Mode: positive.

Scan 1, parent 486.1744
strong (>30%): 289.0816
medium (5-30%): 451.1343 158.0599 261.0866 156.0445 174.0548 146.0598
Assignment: No formula scored well. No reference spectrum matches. Elutes at 140 s.

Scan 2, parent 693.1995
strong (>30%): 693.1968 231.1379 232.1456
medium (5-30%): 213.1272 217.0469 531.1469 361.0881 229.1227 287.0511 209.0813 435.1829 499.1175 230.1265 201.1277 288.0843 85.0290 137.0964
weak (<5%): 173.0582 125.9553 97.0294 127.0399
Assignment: Losses from the precursor: C6H10O5 to 531.1469. By mass alone: 137.0964 C9H13O+, 85.0290 C4H5O2+. No formula scored well. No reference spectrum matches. Elutes at 174 s.

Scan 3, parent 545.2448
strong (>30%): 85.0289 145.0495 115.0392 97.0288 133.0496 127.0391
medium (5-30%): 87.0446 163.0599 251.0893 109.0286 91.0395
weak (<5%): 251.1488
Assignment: By mass alone: 127.0391 C6H7O3+, 115.0392 C5H7O3+, 109.0286 C6H5O2+, 97.0288 C5H5O2+, 91.0395 C3H7O3+, 87.0446 C4H7O2+, 85.0289 C4H5O2+. No formula scored well. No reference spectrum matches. Elutes at 183 s.

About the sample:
Organism or sample type: Stachytarpheta cayennensis
Mass spectrometer: Q Exactive
Run details: extract: methanol-water (4:1); method: C18 reverse phase, positive mode, Q Exactive; latitude and longitude as deposited: 21.64 N, 158.06 W; material: plant
Project: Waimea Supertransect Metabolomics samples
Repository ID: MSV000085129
